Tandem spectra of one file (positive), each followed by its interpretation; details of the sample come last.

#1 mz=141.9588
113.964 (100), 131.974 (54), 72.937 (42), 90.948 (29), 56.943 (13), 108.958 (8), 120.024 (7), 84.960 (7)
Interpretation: Likely inorganic or metal-containing ion. Estimated probability 0.80. Observed at 1.5 min.

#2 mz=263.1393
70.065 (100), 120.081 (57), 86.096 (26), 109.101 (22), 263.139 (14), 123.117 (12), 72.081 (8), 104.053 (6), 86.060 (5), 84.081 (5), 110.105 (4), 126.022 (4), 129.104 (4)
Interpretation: Tentatively Prolylyphenylalanine, O=C(O)C(Cc1ccccc1)NC(=O)C1CCCN1 or a related isomer (C14H18N2O3, [M+H]+). Class: Carboxylic acids and derivatives. Estimated probability 0.68. Observed at 1.5 min.
Possible structures for C14H18N2O3 [M+H]+ (probability): Prolylyphenylalanine, O=C(O)C(Cc1ccccc1)NC(=O)C1CCCN1 0.68; none of these 0.32
Peak formulas, by exact mass: 70.065 C4H8N+; 72.081 C4H10N+; 84.081 C5H10N+; 86.060 C4H8NO+; 86.096 C5H12N+; 109.101 C8H13+; 120.081 C8H10N+; 123.117 C9H15+; 263.139 C14H19N2O3+ (precursor)

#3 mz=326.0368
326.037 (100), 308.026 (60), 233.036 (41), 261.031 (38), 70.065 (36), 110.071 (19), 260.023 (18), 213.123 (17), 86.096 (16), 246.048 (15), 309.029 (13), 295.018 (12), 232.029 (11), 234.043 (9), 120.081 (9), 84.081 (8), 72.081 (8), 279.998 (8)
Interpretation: [M+H]+ of C11H11N5O3S2, probably Urothion, CSc1c(C(O)CO)sc2nc3nc(N)[nH]c(=O)c3nc12. Estimated probability 0.77. Observed at 1.5 min.
Possible structures for C11H11N5O3S2 [M+H]+ (probability): Urothion, CSc1c(C(O)CO)sc2nc3nc(N)[nH]c(=O)c3nc12 0.77; none of these 0.23
Peak formulas, by exact mass: 70.065 C4H8N+; 110.071 C5H8N3+; 120.081 C8H10N+; 232.029 C9H6N5OS+ (loss of C2H6O2S); 234.043 C9H8N5OS+ (loss of C2H4O2S); 260.023 C10H6N5O2S+ (loss of CH6OS); 261.031 C10H7N5O2S+•; 295.018 C10H9N5O2S2+•; 308.026 C11H10N5O2S2+ (loss of H2O); 326.037 C11H12N5O3S2+ (precursor)

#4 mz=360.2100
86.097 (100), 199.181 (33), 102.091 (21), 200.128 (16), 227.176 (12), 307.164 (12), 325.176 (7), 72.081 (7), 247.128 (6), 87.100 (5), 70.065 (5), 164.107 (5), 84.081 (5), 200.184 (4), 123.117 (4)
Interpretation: Tentatively Leu-Ile-Asp, CCC(C)C(NC(=O)C(N)CC(C)C)C(=O)NC(CC(=O)O)C(=O)O or a related isomer (C16H29N3O6, [M+H]+). Estimated probability 0.51. Observed at 1.5 min.
Peak formulas, by exact mass: 70.065 C4H8N+; 72.081 C4H10N+; 84.081 C5H10N+; 86.097 C5H12N+; 102.091 C5H12NO+; 123.117 C9H15+; 164.107 C10H14NO+; 199.181 C11H23N2O+; 200.128 C10H18NO3+; 227.176 C12H23N2O2+; 247.128 C10H19N2O5+; 307.164 C16H23N2O4+ (loss of 2 H2O + NH3); 325.176 C16H25N2O5+ (loss of H2O + NH3)

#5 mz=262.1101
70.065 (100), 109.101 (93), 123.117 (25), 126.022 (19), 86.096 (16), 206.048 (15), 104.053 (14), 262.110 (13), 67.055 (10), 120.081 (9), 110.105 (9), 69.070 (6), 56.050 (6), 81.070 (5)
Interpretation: Tentative composition C11H20NO4S+. Estimated probability 0.73. Observed at 1.5 min.
Peak formulas, by exact mass: 56.050 C3H6N+; 67.055 C5H7+; 69.070 C5H9+; 70.065 C4H8N+; 81.070 C6H9+; 86.096 C5H12N+; 104.053 C4H10NS+; 109.101 C8H13+; 120.081 C8H10N+; 123.117 C9H15+; 126.022 C2H8NO3S+; 206.048 C7H12NO4S+ (loss of C4H8); 262.110 C11H20NO4S+ (precursor)

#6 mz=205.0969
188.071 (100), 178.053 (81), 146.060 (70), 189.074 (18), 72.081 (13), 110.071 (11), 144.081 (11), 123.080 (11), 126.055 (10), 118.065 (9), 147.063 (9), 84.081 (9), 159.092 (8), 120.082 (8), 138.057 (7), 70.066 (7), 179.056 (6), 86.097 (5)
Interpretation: [M+H]+ of C11H12N2O2, probably Tryptophan, NC(Cc1c[nH]c2ccccc12)C(=O)O. Class: Indoles and derivatives. Estimated probability 0.87. Observed at 1.5 min.
Possible structures for C11H12N2O2 [M+H]+ (probability): Tryptophan, NC(Cc1c[nH]c2ccccc12)C(=O)O 0.87; none of these 0.13
Peak formulas, by exact mass: 70.066 C4H8N+; 84.081 C5H10N+; 118.065 C8H8N+ from *c1c[nH]c2ccccc12; 123.080 C8H11O+ (loss of C3H2N2O); 126.055 C6H8NO2+ (loss of C5H5N); 144.081 C10H10N+ (loss of CH3NO2); 146.060 C9H8NO+ (loss of C2H5NO); 159.092 C10H11N2+ tryptophan immonium; 188.071 C11H10NO2+ (loss of NH3)

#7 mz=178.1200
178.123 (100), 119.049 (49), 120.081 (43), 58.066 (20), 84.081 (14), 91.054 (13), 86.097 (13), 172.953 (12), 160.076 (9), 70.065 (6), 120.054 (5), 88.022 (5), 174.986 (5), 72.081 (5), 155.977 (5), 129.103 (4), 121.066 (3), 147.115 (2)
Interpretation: Ion C11H16NO+, likely [M+H]+ of C11H15NO; structure open. Estimated probability 0.87. Observed at 1.6 min.
Peak formulas, by exact mass: 58.066 C3H8N+; 70.065 C4H8N+; 72.081 C4H10N+; 84.081 C5H10N+ (loss of C6H6O); 86.097 C5H12N+ (loss of C6H4O); 91.054 C7H7+ (loss of C4H9NO); 119.049 C8H7O+ (loss of C3H9N); 120.081 C8H10N+ (loss of C3H6O); 178.123 C11H16NO+ (precursor)

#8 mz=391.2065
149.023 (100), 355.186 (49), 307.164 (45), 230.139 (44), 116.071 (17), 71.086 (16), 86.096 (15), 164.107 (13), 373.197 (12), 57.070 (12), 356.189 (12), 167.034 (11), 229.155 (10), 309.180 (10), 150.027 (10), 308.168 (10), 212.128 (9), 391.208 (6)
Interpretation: Ion C17H31N2O8+, likely [M+H]+ of C17H30N2O8; structure open. This scan alone may not settle the call. Estimated probability 0.82. Observed at 1.6 min.
Possible structures for C17H30N2O8 [M+H]+ (probability): CC(C)CC(NCC(=O)C(O)C(O)C(O)CO)C(=O)N1CCCC1C(=O)O (in silico) 0.14; none of these 0.86
Peak formulas, by exact mass: 57.070 C4H9+; 71.086 C5H11+; 86.096 C5H12N+; 116.071 C5H10NO2+; 149.023 C8H5O3+; 164.107 C10H14NO+; 167.034 C8H7O4+; 212.128 C11H18NO3+; 229.155 C11H21N2O3+; 230.139 C11H20NO4+; 307.164 C16H23N2O4+ (loss of CH8O4); 309.180 C16H25N2O4+ (loss of CH6O4); 355.186 C17H27N2O6+ (loss of 2 H2O); 373.197 C17H29N2O7+ (loss of H2O); 391.208 C17H31N2O8+ (precursor)

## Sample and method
Organism or sample type: Mus musculus
Instrument: Q Exactive
Material: feces
Genotype: Ldlr knockout
Method: RPLC positive mode Q Exactive
Medium: high-fat diet
Health: healthy
Treatment: air (control)
Time: age 13.5 weeks
Study: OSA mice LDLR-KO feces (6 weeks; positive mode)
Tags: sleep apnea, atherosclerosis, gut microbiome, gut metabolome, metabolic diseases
